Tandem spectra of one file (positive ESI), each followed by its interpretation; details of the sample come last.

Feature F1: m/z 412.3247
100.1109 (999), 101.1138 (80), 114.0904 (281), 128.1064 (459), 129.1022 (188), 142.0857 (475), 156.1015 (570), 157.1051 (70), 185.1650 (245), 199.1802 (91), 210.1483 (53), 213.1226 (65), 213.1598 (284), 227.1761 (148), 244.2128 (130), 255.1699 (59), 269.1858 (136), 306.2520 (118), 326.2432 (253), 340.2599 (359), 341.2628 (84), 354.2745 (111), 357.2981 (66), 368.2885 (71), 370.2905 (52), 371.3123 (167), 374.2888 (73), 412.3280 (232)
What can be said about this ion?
Fragments with one fitting formula: 100.1109 C6H14N+. Formula: undetermined. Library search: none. tR 381 s.

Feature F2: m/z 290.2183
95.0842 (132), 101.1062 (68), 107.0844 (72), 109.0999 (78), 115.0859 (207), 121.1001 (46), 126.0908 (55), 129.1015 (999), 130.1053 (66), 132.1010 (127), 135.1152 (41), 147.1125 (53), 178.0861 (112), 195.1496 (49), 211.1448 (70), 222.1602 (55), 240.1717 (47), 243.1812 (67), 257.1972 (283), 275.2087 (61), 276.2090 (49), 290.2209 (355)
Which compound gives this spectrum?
Fragments with one fitting formula: 115.0859 C5H11N2O+, 101.1062 C5H13N2+. Formula: undetermined. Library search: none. tR 383 s.

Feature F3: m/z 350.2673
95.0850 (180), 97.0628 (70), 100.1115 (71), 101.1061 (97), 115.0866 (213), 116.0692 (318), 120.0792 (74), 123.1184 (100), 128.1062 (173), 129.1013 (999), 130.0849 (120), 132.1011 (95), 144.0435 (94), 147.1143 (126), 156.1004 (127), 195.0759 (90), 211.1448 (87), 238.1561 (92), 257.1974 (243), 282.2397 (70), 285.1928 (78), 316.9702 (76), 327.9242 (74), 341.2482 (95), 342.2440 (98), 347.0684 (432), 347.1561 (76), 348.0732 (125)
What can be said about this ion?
The ion is C21H36NO3+. Some main peaks are unassigned, so the spectrum may be mixed. tR 383 s.

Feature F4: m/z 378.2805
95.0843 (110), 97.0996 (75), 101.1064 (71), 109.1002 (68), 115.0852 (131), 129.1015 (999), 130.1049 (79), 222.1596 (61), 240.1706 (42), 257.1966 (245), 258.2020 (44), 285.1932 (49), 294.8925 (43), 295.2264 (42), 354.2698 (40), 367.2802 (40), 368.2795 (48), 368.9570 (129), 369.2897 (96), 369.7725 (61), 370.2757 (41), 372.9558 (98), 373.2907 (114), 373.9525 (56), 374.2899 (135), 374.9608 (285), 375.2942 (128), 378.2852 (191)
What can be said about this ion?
Fragments with one fitting formula: 115.0852 C5H11N2O+, 101.1064 C5H13N2+, 97.0996 C7H13+. Formula: undetermined. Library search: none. tR 384 s.

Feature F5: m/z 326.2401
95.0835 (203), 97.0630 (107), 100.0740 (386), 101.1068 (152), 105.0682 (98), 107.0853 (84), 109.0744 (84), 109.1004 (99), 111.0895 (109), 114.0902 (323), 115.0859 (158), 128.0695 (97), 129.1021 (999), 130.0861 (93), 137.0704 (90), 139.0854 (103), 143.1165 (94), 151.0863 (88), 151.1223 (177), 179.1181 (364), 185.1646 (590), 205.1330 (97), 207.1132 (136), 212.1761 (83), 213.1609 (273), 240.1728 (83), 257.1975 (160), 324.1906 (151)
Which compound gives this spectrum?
Fragments with one fitting formula: 115.0859 C5H11N2O+, 101.1068 C5H13N2+. Ranked ion formulas (unconfirmed): C17H32N3O3+ (88% of fragment height). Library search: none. tR 390 s.

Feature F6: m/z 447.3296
100.0746 (43, C5H10NO+), 114.0903 (77, C6H12NO+), 128.0702 (14), 129.1019 (13), 142.0857 (46, C7H12NO2+), 173.1283 (14), 185.1647 (431, C10H21N2O+), 186.1678 (41), 196.1332 (11), 213.1596 (469, C11H21N2O2+), 214.1629 (56), 235.1803 (266, C14H23N2O+), 236.1834 (39), 241.1549 (11), 326.2436 (999), 327.2469 (178), 328.2494 (20)
What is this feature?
Ion C25H43N4O3+, likely [M+H]+ of C25H42N4O3; structure open. (p = 0.89). tR 391 s.
Structure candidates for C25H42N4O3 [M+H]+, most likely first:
  0.45 CNC(C(=O)NC(C(=O)N(C)C(C(=O)NCCc1ccccc1)C(C)C)C(C)C)C(C)C
  0.05 CC(C)C(N)C(=O)N(C)C(C(=O)N(C)C(C(=O)NCCc1ccccc1)C(C)C)C(C)C (in silico)
  0.50 none of these

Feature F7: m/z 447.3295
114.0903 (999, C6H12NO+), 115.0936 (66), 142.0856 (763, C7H12NO2+), 143.0890 (55), 185.1649 (39), 213.1596 (423, C11H21N2O2+), 214.1628 (47), 326.2436 (93), 327.2472 (16)
Identity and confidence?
Tentatively CNC(C(=O)NC(C(=O)N(C)C(C(=O)NCCc1ccccc1)C(C)C)C(C)C)C(C)C or a related isomer (C25H42N4O3, [M+H]+). This scan alone may not settle the call. (p = 0.51). tR 402 s.
Structure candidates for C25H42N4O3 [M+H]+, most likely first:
  0.32 CNC(C(=O)NC(C(=O)N(C)C(C(=O)NCCc1ccccc1)C(C)C)C(C)C)C(C)C
  0.04 CC(C)C(N)C(=O)N(C)C(C(=O)N(C)C(C(=O)NCCc1ccccc1)C(C)C)C(C)C (in silico)
  0.64 none of these

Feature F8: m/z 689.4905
114.0903 (22), 142.0857 (43, C7H12NO2+), 185.1650 (100, C10H21N2O+), 186.1677 (10), 196.1331 (174, C11H18NO2+), 197.1362 (21), 213.1597 (205, C11H21N2O2+), 214.1635 (25), 227.1753 (23), 326.2436 (999), 327.2467 (175), 328.2494 (24), 439.3276 (398), 440.3307 (91), 441.3333 (13), 552.4117 (92), 553.4152 (29)
Annotation?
Ion C37H65N6O6+, likely [M+H]+ of C37H64N6O6; structure open. (p = 0.71). tR 412 s.
Structure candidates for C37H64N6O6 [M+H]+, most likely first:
  0.08 CNC(C(=O)NC(C(=O)N(C)C(C(=O)N(C)C(C(=O)N(C)C(C(=O)NCCc1ccc(O)cc1)C(C)C)C(C)C)C(C)C)C(C)C)C(C)C
  0.07 CNC(C(=O)NC(C(=O)N(C)C(C(=O)N(C)C(C(=O)N(C)C(C(=O)NCC(O)c1ccccc1)C(C)C)C(C)C)C(C)C)C(C)C)C(C)C
  0.05 CNC(C(=O)NC(C(=O)N(C)C(C(=O)N(C)C(C(=O)N(C)C(C(=O)NCCc1ccccc1O)C(C)C)C(C)C)C(C)C)C(C)C)C(C)C (in silico)
  0.03 CNC(C(=O)NC(C(=O)N(C)C(C(=O)N(C)C(C(=O)N(C)C(C(=O)NCCc1cccc(O)c1)C(C)C)C(C)C)C(C)C)C(C)C)C(C)C (in silico)
  0.77 none of these

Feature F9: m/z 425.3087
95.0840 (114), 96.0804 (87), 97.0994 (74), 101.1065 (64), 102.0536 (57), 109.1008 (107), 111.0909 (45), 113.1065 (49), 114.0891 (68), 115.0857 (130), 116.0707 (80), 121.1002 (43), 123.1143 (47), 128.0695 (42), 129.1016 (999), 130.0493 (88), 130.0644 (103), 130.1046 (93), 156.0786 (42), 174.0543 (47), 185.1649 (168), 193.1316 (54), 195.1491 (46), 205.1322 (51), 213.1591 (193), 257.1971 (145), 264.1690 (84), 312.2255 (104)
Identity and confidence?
Fragments with one fitting formula: 116.0707 C5H10NO2+, 115.0857 C5H11N2O+, 102.0536 C4H8NO2+, 101.1065 C5H13N2+, 97.0994 C7H13+. Formula: undetermined. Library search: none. tR 417 s.

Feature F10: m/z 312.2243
95.0841 (129, C7H11+), 96.0794 (46, C6H10N+), 97.0995 (47, C7H13+), 98.0947 (64, C6H12N+), 101.1064 (93, C5H13N2+), 103.0534 (45, C8H7+), 107.0848 (45, C8H11+), 109.0999 (73, C8H13+), 111.0902 (60, C6H11N2+), 112.0744 (106, C6H10NO+), 115.0851 (118, C5H11N2O+ (loss of C11H19NO2)), 120.0440 (53, C7H6NO+ (loss of C9H24N2O2)), 127.0862 (54, C6H11N2O+ (loss of C10H19NO2)), 129.1016 (999), 130.0634 (122, C9H8N+ (loss of C7H22N2O3)), 130.1050 (57), 136.9731 (84), 139.0877 (46), 146.1279 (44, C6H16N3O+ (loss of C10H14O2)), 167.0595 (107), 191.1172 (68), 195.1507 (49), 205.1338 (43), 208.1458 (64), 209.1273 (47, C11H17N2O2+ (loss of C5H13NO)), 222.1593 (65, C12H20N3O+ (loss of C4H10O2)), 223.1418 (46, C12H19N2O2+ (loss of C4H11NO)), 257.1968 (60)
Identity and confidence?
Tentative composition C16H30N3O3+. This ion alone may not settle the call. (p = 0.62). tR 418 s.

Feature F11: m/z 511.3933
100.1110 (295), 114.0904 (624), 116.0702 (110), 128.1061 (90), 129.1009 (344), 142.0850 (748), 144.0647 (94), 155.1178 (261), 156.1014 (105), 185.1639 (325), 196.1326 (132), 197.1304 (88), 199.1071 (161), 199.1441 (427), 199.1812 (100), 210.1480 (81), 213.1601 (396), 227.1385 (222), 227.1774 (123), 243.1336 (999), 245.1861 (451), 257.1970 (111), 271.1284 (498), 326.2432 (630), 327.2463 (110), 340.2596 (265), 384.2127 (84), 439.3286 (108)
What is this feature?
Fragments with one fitting formula: 116.0702 C5H10NO2+, 100.1110 C6H14N+. Formula: undetermined. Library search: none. tR 421 s.

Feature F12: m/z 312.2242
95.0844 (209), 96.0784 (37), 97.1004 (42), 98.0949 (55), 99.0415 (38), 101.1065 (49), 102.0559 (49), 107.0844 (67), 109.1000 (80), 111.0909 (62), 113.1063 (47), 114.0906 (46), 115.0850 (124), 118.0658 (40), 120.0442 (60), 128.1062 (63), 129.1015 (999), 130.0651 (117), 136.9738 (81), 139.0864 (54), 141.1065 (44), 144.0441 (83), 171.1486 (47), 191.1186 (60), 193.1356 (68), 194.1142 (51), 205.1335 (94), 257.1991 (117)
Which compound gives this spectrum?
Fragments with one fitting formula: 115.0850 C5H11N2O+, 98.0949 C6H12N+. Ranked ion formulas (unconfirmed): C16H30N3O3+ (83% of fragment height). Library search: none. tR 422 s.

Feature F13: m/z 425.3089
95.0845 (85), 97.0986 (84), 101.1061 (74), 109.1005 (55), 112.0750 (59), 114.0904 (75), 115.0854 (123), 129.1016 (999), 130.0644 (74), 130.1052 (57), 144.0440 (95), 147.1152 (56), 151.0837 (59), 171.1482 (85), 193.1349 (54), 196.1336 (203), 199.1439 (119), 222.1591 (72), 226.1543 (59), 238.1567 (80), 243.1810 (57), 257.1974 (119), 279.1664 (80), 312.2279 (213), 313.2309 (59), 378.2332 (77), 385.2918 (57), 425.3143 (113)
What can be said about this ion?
Fragments with one fitting formula: 115.0854 C5H11N2O+, 101.1061 C5H13N2+. Formula: undetermined. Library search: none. tR 424 s.

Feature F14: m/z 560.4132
100.0745 (11), 114.0904 (37), 142.0858 (48, C7H12NO2+), 185.1648 (198, C10H21N2O+), 186.1681 (21), 196.1331 (110, C11H18NO2+), 197.1365 (12), 213.1597 (308, C11H21N2O2+), 214.1629 (37), 227.1754 (18), 235.1806 (25), 326.2440 (999), 327.2468 (196), 328.2495 (24), 439.3277 (270), 440.3308 (66)
Annotation?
Tentatively CNC(C(=O)NC(C(=O)N(C)C(C(=O)N(C)C(C(=O)NCCc1ccccc1)C(C)C)C(C)C)C(C)C)C(C)C or a related isomer (C31H53N5O4, [M+H]+). (p = 0.55). tR 433 s.
Structure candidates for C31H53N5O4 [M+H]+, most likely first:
  0.55 CNC(C(=O)NC(C(=O)N(C)C(C(=O)N(C)C(C(=O)NCCc1ccccc1)C(C)C)C(C)C)C(C)C)C(C)C
  0.04 CC(C)C(N)C(=O)N(C)C(C(=O)N(C)C(C(=O)N(C)C(C(=O)NCCc1ccccc1)C(C)C)C(C)C)C(C)C (in silico)
  0.41 none of these

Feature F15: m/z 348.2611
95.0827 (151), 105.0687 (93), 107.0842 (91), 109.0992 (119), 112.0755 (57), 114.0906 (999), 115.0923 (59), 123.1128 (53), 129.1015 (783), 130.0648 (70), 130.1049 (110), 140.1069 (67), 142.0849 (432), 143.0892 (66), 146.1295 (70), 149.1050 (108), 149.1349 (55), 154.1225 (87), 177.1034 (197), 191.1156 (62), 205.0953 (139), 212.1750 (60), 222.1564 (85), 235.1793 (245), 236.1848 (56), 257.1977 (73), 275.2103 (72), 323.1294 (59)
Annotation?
Fragments with one fitting formula: 146.1295 C6H16N3O+. Ranked ion formulas (unconfirmed): C20H34N3O2+ (82% of fragment height). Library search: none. tR 435 s.

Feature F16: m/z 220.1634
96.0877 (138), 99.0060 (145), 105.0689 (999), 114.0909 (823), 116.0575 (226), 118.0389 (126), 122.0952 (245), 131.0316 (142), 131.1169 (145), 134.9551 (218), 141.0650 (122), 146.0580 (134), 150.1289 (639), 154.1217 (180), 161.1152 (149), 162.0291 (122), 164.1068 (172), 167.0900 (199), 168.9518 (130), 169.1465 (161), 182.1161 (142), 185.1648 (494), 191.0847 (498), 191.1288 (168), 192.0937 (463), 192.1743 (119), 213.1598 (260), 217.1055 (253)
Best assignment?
Formula: undetermined. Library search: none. tR 435 s.

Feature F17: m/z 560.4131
114.0904 (31), 142.0857 (40), 185.1648 (167, C10H21N2O+), 186.1680 (16), 196.1331 (96, C11H18NO2+), 197.1364 (11), 213.1596 (267, C11H21N2O2+), 214.1630 (31), 227.1755 (15), 235.1805 (19), 326.2437 (999), 327.2468 (182), 328.2494 (22), 439.3276 (247), 440.3307 (60)
Which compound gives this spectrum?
Tentatively CNC(C(=O)NC(C(=O)N(C)C(C(=O)N(C)C(C(=O)NCCc1ccccc1)C(C)C)C(C)C)C(C)C)C(C)C or a related isomer (C31H53N5O4, [M+H]+). Likely class: Carboxylic acids and derivatives. (p = 0.55). tR 439 s.
Structure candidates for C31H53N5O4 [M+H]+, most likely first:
  0.55 CNC(C(=O)NC(C(=O)N(C)C(C(=O)N(C)C(C(=O)NCCc1ccccc1)C(C)C)C(C)C)C(C)C)C(C)C
  0.04 CC(C)C(N)C(=O)N(C)C(C(=O)N(C)C(C(=O)N(C)C(C(=O)NCCc1ccccc1)C(C)C)C(C)C)C(C)C (in silico)
  0.41 none of these

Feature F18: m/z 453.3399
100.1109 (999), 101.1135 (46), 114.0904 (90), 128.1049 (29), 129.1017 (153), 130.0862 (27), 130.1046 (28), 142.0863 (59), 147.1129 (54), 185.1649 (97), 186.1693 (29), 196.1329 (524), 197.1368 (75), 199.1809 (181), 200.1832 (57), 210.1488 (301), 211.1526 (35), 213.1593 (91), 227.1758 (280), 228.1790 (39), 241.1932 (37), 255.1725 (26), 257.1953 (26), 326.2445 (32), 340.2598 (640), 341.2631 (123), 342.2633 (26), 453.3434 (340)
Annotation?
Fragments with one fitting formula: 100.1109 C6H14N+. Ranked ion formulas (unconfirmed): C24H45N4O4+ (91% of fragment height). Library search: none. tR 453 s.

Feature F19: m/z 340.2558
95.0846 (36), 100.0737 (71, C5H10NO+), 100.1110 (999, C6H14N+), 101.1134 (59), 105.0683 (36), 109.1006 (24), 114.0902 (187, C6H12NO+), 115.0528 (25), 128.1068 (52, C7H14NO+), 129.1013 (122), 134.9544 (38), 139.0854 (25), 142.0865 (32), 151.0839 (35), 185.1651 (167, C10H21N2O+ (loss of C8H13NO2)), 186.1688 (18), 187.1436 (38), 193.1015 (33), 199.1804 (145, C11H23N2O+ (loss of C7H11NO2)), 203.0844 (33), 210.1496 (19), 213.1603 (26), 214.1642 (20), 227.1745 (86, C12H23N2O2+ (loss of C6H11NO)), 231.0785 (21), 249.0889 (26), 257.1971 (26), 340.2585 (22, C18H34N3O3+ (precursor))
Annotation?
Tentative composition C18H34N3O3+. May be an in-source fragment. (p = 0.70). tR 457 s.

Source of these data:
Source: Photorhabdus or Xenorhabdus
Mass spectrometer: impact
Study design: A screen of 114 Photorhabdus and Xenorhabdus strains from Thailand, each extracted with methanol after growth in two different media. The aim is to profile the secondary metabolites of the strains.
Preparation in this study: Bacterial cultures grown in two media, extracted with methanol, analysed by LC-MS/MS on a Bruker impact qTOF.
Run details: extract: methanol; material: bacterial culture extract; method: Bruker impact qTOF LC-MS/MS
Data set: PhotoXeno Thai screen
